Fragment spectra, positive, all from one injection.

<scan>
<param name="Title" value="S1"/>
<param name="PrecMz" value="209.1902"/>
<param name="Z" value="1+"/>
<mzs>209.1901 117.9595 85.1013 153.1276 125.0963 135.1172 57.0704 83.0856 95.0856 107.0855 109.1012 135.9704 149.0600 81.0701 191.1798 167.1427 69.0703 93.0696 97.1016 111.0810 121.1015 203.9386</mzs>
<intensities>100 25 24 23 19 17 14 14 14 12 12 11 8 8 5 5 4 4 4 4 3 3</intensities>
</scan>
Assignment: Losses from the precursor: H2O to 191.1798, C3H6 to 167.1427, C4H8 to 153.1276. Peaks explained: 153.1276 C10H17O+, 135.1172 C10H15+, 125.0963 C8H13O+, 85.1013 C6H13+, 83.0856 C6H11+, 57.0704 C4H9+. The ion is C14H25O+. Retention 318 s.
Candidates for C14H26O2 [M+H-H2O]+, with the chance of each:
- 2,4,7,9-Tetramethyl-5-decyne-4,7-diol, CC(C)CC(C)(O)C#CC(C)(O)CC(C)C: 0.30
- none of these: 0.70

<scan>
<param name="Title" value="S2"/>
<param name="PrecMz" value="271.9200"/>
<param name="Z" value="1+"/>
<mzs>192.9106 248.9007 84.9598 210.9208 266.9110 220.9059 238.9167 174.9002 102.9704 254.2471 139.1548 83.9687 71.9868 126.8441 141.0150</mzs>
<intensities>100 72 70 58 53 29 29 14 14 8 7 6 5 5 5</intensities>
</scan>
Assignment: Likely inorganic or metal-containing ion. Retention 323 s.

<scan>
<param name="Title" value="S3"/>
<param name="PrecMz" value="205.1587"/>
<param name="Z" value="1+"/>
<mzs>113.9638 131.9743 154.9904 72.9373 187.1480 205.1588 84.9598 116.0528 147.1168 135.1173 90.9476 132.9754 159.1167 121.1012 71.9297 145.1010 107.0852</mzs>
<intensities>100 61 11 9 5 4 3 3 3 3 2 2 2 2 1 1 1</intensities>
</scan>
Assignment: The ion is C14H21O+. Some main peaks are unassigned, so the spectrum may be mixed. Retention 293 s.

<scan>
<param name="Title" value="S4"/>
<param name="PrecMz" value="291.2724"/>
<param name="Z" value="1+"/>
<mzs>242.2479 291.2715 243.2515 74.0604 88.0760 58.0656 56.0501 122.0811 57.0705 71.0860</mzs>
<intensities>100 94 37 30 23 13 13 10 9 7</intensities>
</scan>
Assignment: C16H36NO3+; most likely C16H35NO3 as [M+H]+. No structure assigned. Class: Organonitrogen compounds. What was isolated is the M+1 isotope of that ion. Retention 304 s.

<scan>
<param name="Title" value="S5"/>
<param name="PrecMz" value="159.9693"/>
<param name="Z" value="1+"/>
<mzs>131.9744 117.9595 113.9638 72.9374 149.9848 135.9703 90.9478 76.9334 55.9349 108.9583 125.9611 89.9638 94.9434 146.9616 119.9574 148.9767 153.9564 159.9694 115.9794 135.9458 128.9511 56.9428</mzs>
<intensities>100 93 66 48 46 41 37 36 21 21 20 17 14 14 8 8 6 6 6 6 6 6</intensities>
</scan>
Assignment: Likely inorganic or metal-containing ion. Retention 325 s.

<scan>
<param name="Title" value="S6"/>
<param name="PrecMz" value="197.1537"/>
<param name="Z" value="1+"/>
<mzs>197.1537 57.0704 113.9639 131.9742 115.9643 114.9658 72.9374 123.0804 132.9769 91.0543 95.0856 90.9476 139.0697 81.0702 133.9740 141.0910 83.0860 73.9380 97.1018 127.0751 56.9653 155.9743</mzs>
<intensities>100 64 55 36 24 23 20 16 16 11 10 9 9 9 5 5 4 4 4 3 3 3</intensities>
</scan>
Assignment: Fragments: 123.0804 C8H11O+, 95.0856 C7H11+, 91.0543 C7H7+, 57.0704 C4H9+. C12H21O2+; most likely C12H20O2 as [M+H]+. No structure assigned. Retention 325 s.

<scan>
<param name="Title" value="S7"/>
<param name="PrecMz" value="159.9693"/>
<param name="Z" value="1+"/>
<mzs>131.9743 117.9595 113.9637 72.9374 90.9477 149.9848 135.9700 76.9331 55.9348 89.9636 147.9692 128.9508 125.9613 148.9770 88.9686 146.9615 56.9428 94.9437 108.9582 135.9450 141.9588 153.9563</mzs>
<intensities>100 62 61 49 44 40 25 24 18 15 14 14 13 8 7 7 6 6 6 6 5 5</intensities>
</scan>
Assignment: Likely inorganic or metal-containing ion. Retention 287 s.

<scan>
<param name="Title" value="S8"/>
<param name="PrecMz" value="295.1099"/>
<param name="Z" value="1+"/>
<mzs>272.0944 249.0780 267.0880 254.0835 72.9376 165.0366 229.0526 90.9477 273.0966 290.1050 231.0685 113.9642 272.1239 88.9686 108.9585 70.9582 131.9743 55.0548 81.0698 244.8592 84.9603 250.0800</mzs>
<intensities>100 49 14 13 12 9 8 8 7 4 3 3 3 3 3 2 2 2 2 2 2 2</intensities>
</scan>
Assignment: Likely iron adduct ion: FeC13H23N2O2+. Retention 324 s.

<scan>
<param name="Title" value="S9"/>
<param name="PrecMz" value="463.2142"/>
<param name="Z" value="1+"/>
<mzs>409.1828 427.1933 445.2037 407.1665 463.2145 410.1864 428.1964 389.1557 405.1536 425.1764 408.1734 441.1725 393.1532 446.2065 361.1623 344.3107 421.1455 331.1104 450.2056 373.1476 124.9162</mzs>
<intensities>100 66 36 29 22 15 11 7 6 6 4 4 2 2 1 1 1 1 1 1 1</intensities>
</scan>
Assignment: Losses from the precursor: H2O to 445.2037, 2 H2O to 427.1933, 3 H2O to 409.1828. Formula candidates: C26H28FN4O3+, score 0.18. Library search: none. Retention 300 s.

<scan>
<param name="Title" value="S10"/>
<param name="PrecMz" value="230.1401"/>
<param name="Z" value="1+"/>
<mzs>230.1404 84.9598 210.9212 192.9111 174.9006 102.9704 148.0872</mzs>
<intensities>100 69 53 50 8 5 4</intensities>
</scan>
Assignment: Ion formula probably C12H16N5+. Some main peaks are unassigned, so the spectrum may be mixed. Retention 292 s.

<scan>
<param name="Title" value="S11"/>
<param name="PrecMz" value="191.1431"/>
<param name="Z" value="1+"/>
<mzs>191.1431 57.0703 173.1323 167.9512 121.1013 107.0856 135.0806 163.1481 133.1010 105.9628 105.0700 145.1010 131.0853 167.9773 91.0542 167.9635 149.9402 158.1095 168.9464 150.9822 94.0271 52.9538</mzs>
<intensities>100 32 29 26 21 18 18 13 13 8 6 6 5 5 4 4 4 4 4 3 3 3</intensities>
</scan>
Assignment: Losses from the precursor: H2O to 173.1323, CO to 163.1481, C2H6O to 145.1010, C4H8 to 135.0806. Fragments: 173.1323 C13H17+, 163.1481 C12H19+, 135.0806 C9H11O+, 121.1013 C9H13+, 107.0856 C8H11+, 57.0703 C4H9+. C13H19O+; most likely C13H18O as [M+H]+. No structure assigned. Retention 291 s.

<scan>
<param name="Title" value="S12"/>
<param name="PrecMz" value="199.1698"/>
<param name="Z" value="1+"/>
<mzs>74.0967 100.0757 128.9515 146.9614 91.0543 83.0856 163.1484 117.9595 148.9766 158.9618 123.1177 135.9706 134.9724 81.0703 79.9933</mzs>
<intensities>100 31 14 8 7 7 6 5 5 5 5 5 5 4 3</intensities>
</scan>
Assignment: Peaks explained: 91.0543 C7H7+, 83.0856 C6H11+. C12H23O2+; most likely C12H22O2 as [M+H]+. No structure assigned. Some main peaks are unassigned, so the spectrum may be mixed. Retention 289 s.

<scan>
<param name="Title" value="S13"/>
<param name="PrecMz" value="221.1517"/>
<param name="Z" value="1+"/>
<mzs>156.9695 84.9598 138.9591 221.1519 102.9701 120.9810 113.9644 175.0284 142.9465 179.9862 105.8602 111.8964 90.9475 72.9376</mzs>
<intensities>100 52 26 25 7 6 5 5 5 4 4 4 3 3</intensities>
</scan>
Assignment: Ion formula probably C12H22NaO2+. Another ion of the same compound would help confirm this. Some main peaks are unassigned, so the spectrum may be mixed. Retention 288 s.

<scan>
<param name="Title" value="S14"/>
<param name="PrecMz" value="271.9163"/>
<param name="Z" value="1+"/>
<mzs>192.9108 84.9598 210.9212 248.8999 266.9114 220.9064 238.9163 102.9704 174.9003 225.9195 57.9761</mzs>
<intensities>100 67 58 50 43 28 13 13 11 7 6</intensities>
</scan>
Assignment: Likely inorganic or metal-containing ion. Retention 292 s.

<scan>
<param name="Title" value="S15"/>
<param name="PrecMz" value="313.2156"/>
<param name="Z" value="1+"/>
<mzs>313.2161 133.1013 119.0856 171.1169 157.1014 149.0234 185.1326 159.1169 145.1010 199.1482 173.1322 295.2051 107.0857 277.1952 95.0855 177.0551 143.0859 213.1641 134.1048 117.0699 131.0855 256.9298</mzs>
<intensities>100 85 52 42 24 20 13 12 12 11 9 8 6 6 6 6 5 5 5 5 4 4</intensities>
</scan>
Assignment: Fragment formulas: 171.1169 C13H15+, 133.1013 C10H13+, 119.0856 C9H11+. Ion formula probably C21H29O2+. Retention 299 s.

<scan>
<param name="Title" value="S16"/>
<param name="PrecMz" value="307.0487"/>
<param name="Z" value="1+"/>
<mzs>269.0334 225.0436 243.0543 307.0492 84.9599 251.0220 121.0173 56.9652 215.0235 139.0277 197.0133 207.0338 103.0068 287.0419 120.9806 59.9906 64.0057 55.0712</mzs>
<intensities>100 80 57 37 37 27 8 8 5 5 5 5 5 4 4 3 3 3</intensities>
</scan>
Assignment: Likely metal adduct ion. Retention 301 s.

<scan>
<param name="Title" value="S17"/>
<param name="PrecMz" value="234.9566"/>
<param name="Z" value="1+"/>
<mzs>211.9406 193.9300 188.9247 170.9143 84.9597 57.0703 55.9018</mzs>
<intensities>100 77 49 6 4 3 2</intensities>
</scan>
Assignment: Likely inorganic or metal-containing ion. Retention 293 s.

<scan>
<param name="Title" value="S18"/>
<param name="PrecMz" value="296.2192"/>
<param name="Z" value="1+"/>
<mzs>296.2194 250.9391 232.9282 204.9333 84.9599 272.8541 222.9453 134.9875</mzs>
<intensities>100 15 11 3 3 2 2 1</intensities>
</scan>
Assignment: Likely inorganic or metal-containing ion. Retention 319 s.

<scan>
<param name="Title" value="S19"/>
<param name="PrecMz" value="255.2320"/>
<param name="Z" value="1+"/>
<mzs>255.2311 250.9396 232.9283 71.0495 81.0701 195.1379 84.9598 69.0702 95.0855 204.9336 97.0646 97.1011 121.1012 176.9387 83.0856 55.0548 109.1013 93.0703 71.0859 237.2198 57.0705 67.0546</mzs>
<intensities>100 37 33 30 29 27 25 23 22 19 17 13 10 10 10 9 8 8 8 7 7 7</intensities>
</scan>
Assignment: Main product ions: 81.0701 C6H9+, 71.0495 C4H7O+. The ion is C16H31O2+. Retention 308 s.

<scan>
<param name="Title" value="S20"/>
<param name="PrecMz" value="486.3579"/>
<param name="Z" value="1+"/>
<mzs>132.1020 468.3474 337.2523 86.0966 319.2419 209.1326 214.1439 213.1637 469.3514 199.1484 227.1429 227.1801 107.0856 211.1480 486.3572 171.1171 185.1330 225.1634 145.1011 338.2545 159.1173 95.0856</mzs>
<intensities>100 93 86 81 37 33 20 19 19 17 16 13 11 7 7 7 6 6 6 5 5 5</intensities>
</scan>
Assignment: Losses from the precursor: H2O to 468.3474. Main product ions: 468.3474 C30H46NO3+, 132.1020 C6H14NO2+. Likely Leucocholic acid, CC(C)CC(NC(=O)CCC(C)C1CCC2C3C(O)CC4CC(O)CCC4(C)C3CC(O)C12C)C(=O)O or a close isomer (C30H51NO6, [M+H-2H2O]+). Class: Steroids and steroid derivatives. Retention 315 s.
Candidates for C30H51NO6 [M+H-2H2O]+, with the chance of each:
- Leucocholic acid, CC(C)CC(NC(=O)CCC(C)C1CCC2C3C(O)CC4CC(O)CCC4(C)C3CC(O)C12C)C(=O)O: 0.47
- Ile-CA, CCC(C)C(NC(=O)CCC(C)C1CCC2C3C(O)CC4CC(O)CCC4(C)C3CC(O)C12C)C(=O)O: 0.21
- none of these: 0.32

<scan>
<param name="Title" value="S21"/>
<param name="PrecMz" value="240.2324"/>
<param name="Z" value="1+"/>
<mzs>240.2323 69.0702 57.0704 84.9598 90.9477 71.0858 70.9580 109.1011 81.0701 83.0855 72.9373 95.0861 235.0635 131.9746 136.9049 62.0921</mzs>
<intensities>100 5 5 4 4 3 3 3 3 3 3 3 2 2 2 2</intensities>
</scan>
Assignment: Assigned ions: 109.1011 C8H13+, 71.0858 C5H11+, 69.0702 C5H9+, 57.0704 C4H9+. Ion formula probably C15H30NO+. Retention 295 s.

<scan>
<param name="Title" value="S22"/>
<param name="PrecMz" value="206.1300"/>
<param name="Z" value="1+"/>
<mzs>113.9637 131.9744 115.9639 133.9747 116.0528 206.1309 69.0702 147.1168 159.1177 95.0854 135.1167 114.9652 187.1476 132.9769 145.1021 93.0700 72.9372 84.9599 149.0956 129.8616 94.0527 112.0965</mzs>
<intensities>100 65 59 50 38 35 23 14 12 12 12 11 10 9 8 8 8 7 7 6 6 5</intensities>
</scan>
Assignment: No formula scored well. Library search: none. Retention 293 s.

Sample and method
Acquired on: Q Exactive
Run type: standard
Method: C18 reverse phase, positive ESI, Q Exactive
Study: ONR Primary Bile acids
Tags: GNPS, Metabolomics, Bile acids
